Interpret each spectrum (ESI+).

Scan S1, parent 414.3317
101.106,6%[C5H13N2+] 109.100,4%[C8H13+] 119.084,34%[C9H11+] 129.102,91% 130.086,100%[C6H12NO2+] 131.089,10% 141.101,7%[C7H13N2O+] 147.112,80%[C6H15N2O2+] 169.096,5%[C8H13N2O2+] 186.124,13% 187.107,9%[C8H15N2O3+] 204.135,47% 211.206,13%[C14H27O+] 268.230,4% 294.278,6%[C19H36NO+] 414.332,55%[C22H44N3O4+ (precursor)]
Call: Likely formula C22H43N3O4 ([M+H]+, ion C22H44N3O4+). Retention time: 526 s.
Possible structures for C22H43N3O4 [M+H]+ (probability): CCCCCCCCCCCCCC(=O)NCCCCC(NC(=O)CN)C(=O)O (in silico): 8%; CCCCCCCCCCCCCC(=O)NCC(=O)NC(CCCCN)C(=O)O (in silico): 7%; other: 85%

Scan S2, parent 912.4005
102.066,6%[C3H8N3O+] 113.057,2% 117.090,6%[C6H13O2+] 124.079,5% 133.086,16% 138.033,2% 144.077,3% 146.092,5% 168.107,2% 175.091,2% 177.112,5% 250.828,2% 353.217,3% 395.168,4% 464.690,6% 465.192,5% 543.222,2% 912.399,100%[C52H55N7NaO7+ (precursor)]
Call: Likely formula C52H55N7O7 ([M+Na]+, ion C52H55N7NaO7+). Another ion of the same compound would help confirm this. Retention time: 535 s.

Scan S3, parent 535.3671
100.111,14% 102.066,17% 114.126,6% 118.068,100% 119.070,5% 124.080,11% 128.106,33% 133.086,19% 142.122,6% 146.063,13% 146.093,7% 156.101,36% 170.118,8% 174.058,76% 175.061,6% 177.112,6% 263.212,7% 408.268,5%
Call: By mass alone: 170.118 C9H16NO2+, 114.126 C7H16N+, 100.111 C6H14N+. Formula candidates: C27H56N2O4PS+ (score 0.37, explains 96%). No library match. Retention time: 475 s.

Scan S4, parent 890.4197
120.080,42%[C8H10N+] 129.101,25% 132.080,22%[C9H10N+] 136.075,22%[C8H10NO+] 159.092,53%[C10H11N2+] 247.145,54% 270.161,30% 283.144,46% 311.139,58% 334.156,26% 376.202,21% 394.213,32% 433.224,40% 458.208,38% 580.292,37% 644.287,21% 862.423,25%[C51H56N7O6+ (CO lost)] 890.417,100%[C52H56N7O7+ (precursor)]
Call: Likely formula C52H55N7O7 ([M+H]+, ion C52H56N7O7+). Retention time: 534 s.

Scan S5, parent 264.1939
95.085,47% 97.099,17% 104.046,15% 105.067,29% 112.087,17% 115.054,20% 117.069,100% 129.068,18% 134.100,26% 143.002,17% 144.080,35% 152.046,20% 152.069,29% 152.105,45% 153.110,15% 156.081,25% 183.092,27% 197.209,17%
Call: Likely formula C16H25NO2 ([M+H]+, ion C16H26NO2+). Some main peaks are unassigned, so the spectrum may be mixed. Retention time: 472 s.

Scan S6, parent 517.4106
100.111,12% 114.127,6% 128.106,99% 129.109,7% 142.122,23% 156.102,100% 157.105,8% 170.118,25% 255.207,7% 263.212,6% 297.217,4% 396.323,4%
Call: By mass alone: 114.127 C7H16N+, 100.111 C6H14N+. Formula: undetermined. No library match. Retention time: 491 s.

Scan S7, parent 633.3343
102.066,65%[C3H8N3O+] 117.090,10%[C6H13O2+] 124.080,55% 133.085,100% 134.027,20% 144.077,21% 146.093,31% 155.099,17% 166.090,15% 168.107,11% 177.112,29% 235.111,22% 238.217,27%[C15H28NO+] 266.212,22%[C16H28NO2+] 359.236,20% 387.231,10% 472.321,38% 500.315,33%
Call: Best ion formula, uncertain: C34H45N6O6+. Another ion of the same compound would help confirm this. Retention time: 518 s.

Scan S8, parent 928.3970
102.066,3%[C3H8N3O+] 117.091,5%[C6H13O2+] 120.079,2%[C8H10N+] 133.086,8% 144.077,2% 146.092,3% 177.113,8% 199.123,2%[C13H15N2+] 472.687,19% 473.190,10% 473.688,5% 480.672,6% 481.172,3% 900.395,3%[C51H55N7NaO7+ (CO lost)] 907.418,2% 925.386,2% 925.899,3% 928.393,100%[C52H55N7NaO8+ (precursor)]
Call: Likely formula C52H55N7O8 ([M+Na]+, ion C52H55N7NaO8+). Class: Carboxylic acids and derivatives. Another ion of the same compound would help confirm this. Retention time: 493 s.

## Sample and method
Source: Photorhabdus or Xenorhabdus
MS platform: impact
Preparation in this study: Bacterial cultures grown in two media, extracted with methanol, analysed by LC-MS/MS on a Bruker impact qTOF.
Material: bacterial culture extract
Method: Bruker impact qTOF LC-MS/MS
Extract: methanol
Data set: PhotoXeno Thai screen
Tags: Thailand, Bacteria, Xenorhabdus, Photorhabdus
